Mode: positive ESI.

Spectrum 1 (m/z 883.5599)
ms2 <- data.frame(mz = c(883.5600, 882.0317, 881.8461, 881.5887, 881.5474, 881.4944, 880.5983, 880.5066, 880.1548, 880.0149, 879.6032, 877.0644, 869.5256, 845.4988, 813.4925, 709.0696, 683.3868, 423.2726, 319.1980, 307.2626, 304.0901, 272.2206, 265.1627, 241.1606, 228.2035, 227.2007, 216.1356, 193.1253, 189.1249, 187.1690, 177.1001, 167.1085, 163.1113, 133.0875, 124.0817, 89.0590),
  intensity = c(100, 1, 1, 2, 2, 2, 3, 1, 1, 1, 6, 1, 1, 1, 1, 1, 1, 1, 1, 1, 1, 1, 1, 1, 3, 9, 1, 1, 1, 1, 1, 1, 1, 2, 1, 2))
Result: Small ions: 163.1113 C11H15O+, 89.0590 C4H9O2+. Retention time: 6.0 min.

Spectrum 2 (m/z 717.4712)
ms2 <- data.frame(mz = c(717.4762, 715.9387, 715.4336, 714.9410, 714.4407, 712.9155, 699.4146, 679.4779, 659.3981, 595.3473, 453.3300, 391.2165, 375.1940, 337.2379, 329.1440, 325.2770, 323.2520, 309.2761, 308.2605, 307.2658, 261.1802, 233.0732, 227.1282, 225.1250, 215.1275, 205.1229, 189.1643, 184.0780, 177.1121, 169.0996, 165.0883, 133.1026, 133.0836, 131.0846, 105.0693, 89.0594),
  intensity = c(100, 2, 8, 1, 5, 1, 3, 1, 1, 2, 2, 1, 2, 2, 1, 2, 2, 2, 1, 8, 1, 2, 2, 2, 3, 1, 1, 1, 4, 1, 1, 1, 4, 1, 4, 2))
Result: Small ions: 105.0693 C8H9+, 89.0594 C4H9O2+. Retention time: 6.1 min.

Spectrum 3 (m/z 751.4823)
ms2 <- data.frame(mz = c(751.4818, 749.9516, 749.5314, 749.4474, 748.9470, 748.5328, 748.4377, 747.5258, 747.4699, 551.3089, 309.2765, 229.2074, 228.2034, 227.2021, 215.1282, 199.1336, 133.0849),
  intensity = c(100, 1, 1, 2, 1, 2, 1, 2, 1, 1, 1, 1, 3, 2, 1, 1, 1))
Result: Tentative composition C36H72NaO14+. This scan alone may not settle the call. Retention time: 6.1 min.

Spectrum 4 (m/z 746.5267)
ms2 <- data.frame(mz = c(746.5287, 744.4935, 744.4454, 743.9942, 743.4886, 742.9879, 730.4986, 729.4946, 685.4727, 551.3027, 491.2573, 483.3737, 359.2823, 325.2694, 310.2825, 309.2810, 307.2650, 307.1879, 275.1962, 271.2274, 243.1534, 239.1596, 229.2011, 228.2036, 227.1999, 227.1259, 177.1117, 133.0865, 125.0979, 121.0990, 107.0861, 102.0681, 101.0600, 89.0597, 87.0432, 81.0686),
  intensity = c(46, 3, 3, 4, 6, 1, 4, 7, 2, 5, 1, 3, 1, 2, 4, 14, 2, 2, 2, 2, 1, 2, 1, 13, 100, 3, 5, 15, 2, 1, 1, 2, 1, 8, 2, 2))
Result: Tentatively CCCCCCCCCCCC(=O)OCCOCCOCCOCCOCCOCCOCCOCCOCCOCCOCCOCCO or a related isomer (C36H72O14, [M+NH4]+). Likely class: Fatty Acyls. Estimated probability 0.69. Retention time: 6.1 min.
Peaks:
89.0597 C4H9O2+
227.1999 C14H27O2+
746.5287 C36H76NO14+ (precursor)
Ranked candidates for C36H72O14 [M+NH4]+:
0.69 CCCCCCCCCCCC(=O)OCCOCCOCCOCCOCCOCCOCCOCCOCCOCCOCCOCCO
0.31 something else

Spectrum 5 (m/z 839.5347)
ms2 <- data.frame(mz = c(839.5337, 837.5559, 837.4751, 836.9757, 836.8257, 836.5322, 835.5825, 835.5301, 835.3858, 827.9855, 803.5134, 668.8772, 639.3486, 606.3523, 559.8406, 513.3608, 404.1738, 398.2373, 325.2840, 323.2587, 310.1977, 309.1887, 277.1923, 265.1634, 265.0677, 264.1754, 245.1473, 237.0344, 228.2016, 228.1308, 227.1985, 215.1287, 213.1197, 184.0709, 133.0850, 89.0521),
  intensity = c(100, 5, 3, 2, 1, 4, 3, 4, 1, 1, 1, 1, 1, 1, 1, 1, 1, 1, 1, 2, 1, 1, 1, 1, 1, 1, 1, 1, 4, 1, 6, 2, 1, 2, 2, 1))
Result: Neutral losses: 2 H2O to 803.5134. Retention time: 6.1 min.

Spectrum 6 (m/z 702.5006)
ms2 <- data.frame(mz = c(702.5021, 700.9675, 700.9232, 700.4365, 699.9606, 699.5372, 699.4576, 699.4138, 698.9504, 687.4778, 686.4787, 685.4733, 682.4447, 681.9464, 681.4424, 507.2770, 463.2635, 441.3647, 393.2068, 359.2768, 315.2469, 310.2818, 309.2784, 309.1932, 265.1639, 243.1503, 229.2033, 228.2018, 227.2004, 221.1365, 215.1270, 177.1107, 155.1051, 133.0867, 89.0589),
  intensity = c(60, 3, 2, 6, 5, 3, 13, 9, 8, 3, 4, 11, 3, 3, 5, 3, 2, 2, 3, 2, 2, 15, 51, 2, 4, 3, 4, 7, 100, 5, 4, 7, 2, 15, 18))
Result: Tentative composition C34H72NO13+. Estimated probability 0.54. Retention time: 6.1 min.
Peaks:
89.0589 C4H9O2+
215.1270 C11H19O4+
227.2004 C14H27O2+
265.1639 C12H25O6+
309.2784 C20H37O2+
685.4733 C34H69O13+
702.5021 C34H72NO13+ (precursor)

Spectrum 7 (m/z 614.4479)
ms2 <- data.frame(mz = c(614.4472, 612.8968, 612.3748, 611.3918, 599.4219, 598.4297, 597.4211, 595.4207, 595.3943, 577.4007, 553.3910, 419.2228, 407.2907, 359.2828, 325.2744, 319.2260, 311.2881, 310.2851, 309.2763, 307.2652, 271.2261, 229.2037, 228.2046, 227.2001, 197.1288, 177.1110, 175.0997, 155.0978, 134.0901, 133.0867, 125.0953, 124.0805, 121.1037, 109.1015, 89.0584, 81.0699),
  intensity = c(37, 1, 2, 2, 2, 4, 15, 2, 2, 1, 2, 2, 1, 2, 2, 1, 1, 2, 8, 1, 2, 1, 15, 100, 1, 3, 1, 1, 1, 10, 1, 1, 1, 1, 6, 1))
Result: Tentatively CCCCCCCCCCCC(=O)OCCOCCOCCOCCOCCOCCOCCOCCOCCO or a related isomer (C30H60O11, [M+NH4]+). Likely class: Fatty Acyls. Estimated probability 0.68. Retention time: 6.1 min.
Peaks:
227.2001 C14H27O2+
597.4211 C30H61O11+
614.4472 C30H64NO11+ (precursor)
Ranked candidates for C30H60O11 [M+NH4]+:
0.68 CCCCCCCCCCCC(=O)OCCOCCOCCOCCOCCOCCOCCOCCOCCO
0.32 something else

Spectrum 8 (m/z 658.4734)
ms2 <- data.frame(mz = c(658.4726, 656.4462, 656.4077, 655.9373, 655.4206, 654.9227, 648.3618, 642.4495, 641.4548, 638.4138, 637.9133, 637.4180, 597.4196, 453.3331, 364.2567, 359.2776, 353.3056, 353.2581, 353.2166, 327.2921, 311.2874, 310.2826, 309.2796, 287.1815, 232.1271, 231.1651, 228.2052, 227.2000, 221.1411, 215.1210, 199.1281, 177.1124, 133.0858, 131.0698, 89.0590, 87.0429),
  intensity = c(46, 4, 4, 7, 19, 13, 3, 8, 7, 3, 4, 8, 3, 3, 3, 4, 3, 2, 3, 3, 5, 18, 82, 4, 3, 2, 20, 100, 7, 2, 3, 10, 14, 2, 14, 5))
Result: Tentative composition C32H68NO12+. Retention time: 6.1 min.
